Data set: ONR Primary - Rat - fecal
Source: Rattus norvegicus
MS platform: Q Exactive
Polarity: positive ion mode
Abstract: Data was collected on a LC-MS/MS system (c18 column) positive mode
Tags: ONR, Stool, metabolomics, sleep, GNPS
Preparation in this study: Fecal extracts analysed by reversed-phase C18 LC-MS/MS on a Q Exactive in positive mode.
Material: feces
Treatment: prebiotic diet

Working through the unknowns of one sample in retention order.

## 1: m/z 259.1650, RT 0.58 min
intense, 25-100%: 101.060 [C5H9O2+]	142.032	259.166 [C12H23N2O4+ (precursor)]. moderate, 5-25%: 70.066 [C4H8N+]	83.050 [C5H7O+]	84.045 [C4H6NO+]	84.081 [C5H10N+]	85.065 [C5H9O+]	86.097 [C5H12N+]	96.045 [C5H6NO+]	100.076 [C5H10NO+]	130.051 [C5H8NO3+]	130.086 [C6H12NO2+]	132.102 [C6H14NO2+]	133.032	214.108 [C10H16NO4+ (C2H7N lost)]	241.065	242.150.
-> Tentative composition C12H23N2O4+.

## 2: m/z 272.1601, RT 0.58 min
intense, 25-100%: 272.161 [C12H22N3O4+ (precursor)]. moderate, 5-25%: 55.055 [C4H7+]	70.066 [C4H8N+]	84.081 [C5H10N+]	84.960	100.076 [C5H10NO+]	101.060 [C5H9O2+]	128.107 [C7H14NO+]	141.999	153.066 [C7H9N2O2+]	171.076 [C7H11N2O3+]	178.097 [C9H12N3O+ (C3H10O3 lost)]	192.911	227.103 [C10H15N2O4+ (C2H7N lost)]	248.901	254.150 [C12H20N3O3+ (H2O lost)]. faint, 0-5%: 110.071 [C5H8N3+]	127.039 [C6H7O3+].
-> Tentative composition C12H22N3O4+.

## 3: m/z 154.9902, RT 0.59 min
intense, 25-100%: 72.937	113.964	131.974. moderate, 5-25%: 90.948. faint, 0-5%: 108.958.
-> Likely inorganic or metal-containing ion.

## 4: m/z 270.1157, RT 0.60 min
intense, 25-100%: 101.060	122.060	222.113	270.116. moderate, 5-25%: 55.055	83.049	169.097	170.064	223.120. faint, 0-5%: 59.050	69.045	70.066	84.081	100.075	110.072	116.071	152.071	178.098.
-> Neutral losses: CH4S to 222.113. Tentative formulas, best first: C13H20NO3S+ 0.75. The first would be C13H19NO3S as [M+H]+. Under C13H20NO3S+: assigned ions: 222.113 C12H16NO3+, 170.064 C8H12NOS+, 152.071 C8H10NO2+, 122.060 C7H8NO+, 116.071 C5H10NO2+, 101.060 C5H9O2+, 100.075 C5H10NO+, 84.081 C5H10N+, 83.049 C5H7O+, 70.066 C4H8N+, 59.050 C3H7O+, 55.055 C4H7+.

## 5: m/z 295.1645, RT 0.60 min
intense, 25-100%: 295.165 [C15H23N2O4+ (precursor)]. moderate, 5-25%: 55.055 [C4H7+]	83.050 [C5H7O+]	84.081 [C5H10N+]	101.060 [C5H9O2+]	123.079	177.102 [C10H13N2O+]	195.112 [C10H15N2O2+]. faint, 0-5%: 70.066 [C4H8N+]	100.076 [C5H10NO+]	120.081 [C8H10N+]	122.071	137.095	138.055 [C7H8NO2+]	149.107 [C9H13N2+]	165.102 [C9H13N2O+]	207.944	277.121.
-> Tentative composition C15H23N2O4+. A better scan would help confirm this.

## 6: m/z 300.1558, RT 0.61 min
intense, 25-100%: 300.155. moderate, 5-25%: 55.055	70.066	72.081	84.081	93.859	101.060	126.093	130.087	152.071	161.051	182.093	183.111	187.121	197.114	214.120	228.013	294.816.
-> By mass alone: 152.071 C8H10NO2+, 130.087 C6H12NO2+, 101.060 C5H9O2+, 84.081 C5H10N+, 72.081 C4H10N+, 70.066 C4H8N+, 55.055 C4H7+.

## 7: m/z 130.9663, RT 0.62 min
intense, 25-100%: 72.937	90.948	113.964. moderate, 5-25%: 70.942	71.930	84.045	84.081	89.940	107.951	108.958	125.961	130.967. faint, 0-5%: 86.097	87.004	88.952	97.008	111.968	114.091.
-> Likely inorganic or metal-containing ion.

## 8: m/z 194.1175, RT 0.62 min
intense, 25-100%: 135.044 [C8H7O2+ (C3H9N lost)]	194.118 [C11H16NO2+ (precursor)]. moderate, 5-25%: 58.066 [C3H8N+]	135.092. faint, 0-5%: 94.065	107.049 [C7H7O+ (C4H9NO lost)]	111.968	148.112	176.107 [C11H14NO+ (H2O lost)].
-> Tentatively (4-carboxyphenyl)methyl-trimethylazanium, C[N+](C)(C)Cc1ccc(C(=O)O)cc1 or a related isomer (C11H16NO2, [M]+).
Ranked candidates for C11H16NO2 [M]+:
- (4-carboxyphenyl)methyl-trimethylazanium, C[N+](C)(C)Cc1ccc(C(=O)O)cc1, p=0.46
- (3-carboxyphenyl)methyl-trimethylazanium, C[N+](C)(C)Cc1cccc(C(=O)O)c1, p=0.06
- none of these, p=0.48

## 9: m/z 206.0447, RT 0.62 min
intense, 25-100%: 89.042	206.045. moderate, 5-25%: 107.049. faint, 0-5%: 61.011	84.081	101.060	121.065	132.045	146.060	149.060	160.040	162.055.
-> Likely formula C10H7NO4 ([M+H]+, ion C10H8NO4+).

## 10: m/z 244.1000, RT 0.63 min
intense, 25-100%: 86.096 [C5H12N+]	156.102 [C8H14NO2+ (C3H4OS lost)]	244.100 [C11H18NO3S+ (precursor)]. moderate, 5-25%: 72.081 [C4H10N+]	84.045 [C4H6NO+]	101.060 [C5H9O2+]	132.102 [C6H14NO2+]	138.091 [C8H12NO+]	144.047 [C6H10NOS+]	154.086 [C8H12NO2+ (C3H6OS lost)]	156.138 [C9H18NO+ (C2O2S lost)]	197.128	198.112 [C10H16NO3+ (CH2S lost)]. faint, 0-5%: 55.055 [C4H7+]	84.081 [C5H10N+]	100.075 [C5H10NO+]	150.066	226.108.
-> Tentative composition C11H18NO3S+. Another ion of the same compound would help confirm this.

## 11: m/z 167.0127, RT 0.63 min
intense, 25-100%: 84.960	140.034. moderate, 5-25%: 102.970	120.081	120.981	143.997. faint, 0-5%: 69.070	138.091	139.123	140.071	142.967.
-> Probably not a sample metabolite as such: calcium adduct ion, CaC5H7N2O2+.

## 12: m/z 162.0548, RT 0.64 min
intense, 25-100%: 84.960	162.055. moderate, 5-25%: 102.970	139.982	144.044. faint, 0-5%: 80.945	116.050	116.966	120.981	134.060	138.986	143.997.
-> Tentative composition C9H8NO2+. May be an in-source fragment.

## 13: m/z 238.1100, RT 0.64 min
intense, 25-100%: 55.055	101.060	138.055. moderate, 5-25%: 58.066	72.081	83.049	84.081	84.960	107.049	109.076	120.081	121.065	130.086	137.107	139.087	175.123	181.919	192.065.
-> By mass alone: 137.107 C8H13N2+, 120.081 C8H10N+, 109.076 C6H9N2+, 101.060 C5H9O2+, 84.081 C5H10N+, 72.081 C4H10N+, 58.066 C3H8N+, 55.055 C4H7+. Tentative formulas, best first: C9H20NO4S+ 0.19.

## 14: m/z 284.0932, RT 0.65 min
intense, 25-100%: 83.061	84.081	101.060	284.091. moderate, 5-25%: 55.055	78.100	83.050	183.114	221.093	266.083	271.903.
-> Neutral losses: H2O to 266.083. By mass alone: 101.060 C5H9O2+, 84.081 C5H10N+, 83.061 C4H7N2+, 83.050 C5H7O+, 55.055 C4H7+.

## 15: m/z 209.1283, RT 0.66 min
intense, 25-100%: 162.055	209.128 [C11H17N2O2+ (precursor)]. moderate, 5-25%: 101.060 [C5H9O2+]	110.060 [C6H8NO+ (C5H9NO lost)]	163.058	163.123 [C10H15N2+ (CH2O2 lost)]. faint, 0-5%: 55.055 [C4H7+]	70.065 [C4H8N+]	83.049 [C5H7O+]	84.081 [C5H10N+]	84.960	108.080 [C7H10N+]	109.076 [C6H9N2+]	121.065 [C8H9O+ (C3H8N2O lost)]	148.112 [C10H14N+ (CH3NO2 lost)]	149.059 [C9H9O2+ (C2H8N2 lost)]	164.070 [C9H10NO2+ (C2H7N lost)]	192.102 [C11H14NO2+ (NH3 lost)].
-> Tentative composition C11H17N2O2+.

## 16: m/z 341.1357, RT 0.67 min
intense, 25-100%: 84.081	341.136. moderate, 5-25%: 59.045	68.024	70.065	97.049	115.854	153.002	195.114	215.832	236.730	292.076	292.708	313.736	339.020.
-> By mass alone: 84.081 C5H10N+, 70.065 C4H8N+, 68.024 C2H2N3+.

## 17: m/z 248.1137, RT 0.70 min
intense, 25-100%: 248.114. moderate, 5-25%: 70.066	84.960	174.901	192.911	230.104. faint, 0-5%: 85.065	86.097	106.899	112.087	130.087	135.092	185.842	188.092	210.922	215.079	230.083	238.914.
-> Neutral losses: H2O to 230.104. By mass alone: 135.092 C8H11N2+, 130.087 C6H12NO2+, 112.087 C5H10N3+, 86.097 C5H12N+, 85.065 C5H9O+, 70.066 C4H8N+.

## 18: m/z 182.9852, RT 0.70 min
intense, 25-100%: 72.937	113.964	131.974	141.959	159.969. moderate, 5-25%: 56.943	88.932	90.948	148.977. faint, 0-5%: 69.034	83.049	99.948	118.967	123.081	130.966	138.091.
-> Likely inorganic or metal-containing ion.

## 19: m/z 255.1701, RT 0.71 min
intense, 25-100%: 196.097 [C10H14NO3+ (C3H9N lost)]	255.171 [C13H23N2O3+ (precursor)]. moderate, 5-25%: 70.065 [C4H8N+]	84.081 [C5H10N+]	99.044 [C5H7O2+]	101.060 [C5H9O2+]	140.034 [C6H6NO3+]	140.081	150.092 [C9H12NO+]	232.928. faint, 0-5%: 84.960	144.060	176.939	195.920.
-> Tentative composition C13H23N2O3+.

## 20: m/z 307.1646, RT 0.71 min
intense, 25-100%: 100.076 [C5H10NO+]	207.113 [C11H15N2O2+]	307.164 [C16H23N2O4+ (precursor)]. moderate, 5-25%: 76.996	84.081 [C5H10N+]	125.989.
-> Tentative composition C16H23N2O4+. Another ion of the same compound would help confirm this.

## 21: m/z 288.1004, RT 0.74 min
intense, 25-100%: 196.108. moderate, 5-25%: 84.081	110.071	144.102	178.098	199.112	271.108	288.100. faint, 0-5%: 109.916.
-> By mass alone: 110.071 C5H8N3+, 84.081 C5H10N+. Tentative formulas, best first: C11H18N3O4S+ 0.44.

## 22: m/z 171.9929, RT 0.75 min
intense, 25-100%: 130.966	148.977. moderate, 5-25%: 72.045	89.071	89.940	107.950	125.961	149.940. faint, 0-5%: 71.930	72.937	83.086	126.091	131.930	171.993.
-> Likely inorganic or metal-containing ion.

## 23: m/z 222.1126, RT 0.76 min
intense, 25-100%: 55.055 [C4H7+]	101.060 [C5H9O2+]	123.092	124.076 [C7H10NO+ (C5H6O2 lost)]	189.138	207.149. moderate, 5-25%: 83.049 [C5H7O+]	93.070 [C7H9+]	104.131	121.065 [C8H9O+]	122.068	125.047	145.815	165.055 [C9H9O3+ (C3H7N lost)]	178.124 [C11H16NO+ (CO2 lost)]	185.068.
-> Ion formula C12H16NO3+; adduct and structure open. A better scan would help confirm this.

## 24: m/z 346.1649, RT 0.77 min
intense, 25-100%: 285.136 [C17H19NO3+•]	346.165 [C19H24NO5+ (precursor)]. moderate, 5-25%: 186.093	246.112 [C14H16NO3+]. faint, 0-5%: 53.932	101.060 [C5H9O2+]	137.928	185.085	334.078.
-> Likely formula C19H23NO5 ([M+H]+, ion C19H24NO5+). A better scan would help confirm this.
Ranked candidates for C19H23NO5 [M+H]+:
- COc1cccc(OC)c1OCCNCC1COc2ccccc2O1, p=0.28
- COc1ccc(C=C2C(=O)N(CC(C)C)C(C)=C2C(=O)O)cc1OC, p=0.06
- none of these, p=0.66

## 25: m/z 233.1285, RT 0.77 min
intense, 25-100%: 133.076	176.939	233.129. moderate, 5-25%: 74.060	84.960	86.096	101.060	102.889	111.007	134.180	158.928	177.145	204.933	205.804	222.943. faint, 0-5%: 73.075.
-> Ion formula C13H17N2O2+; adduct and structure open. A better scan would help confirm this.
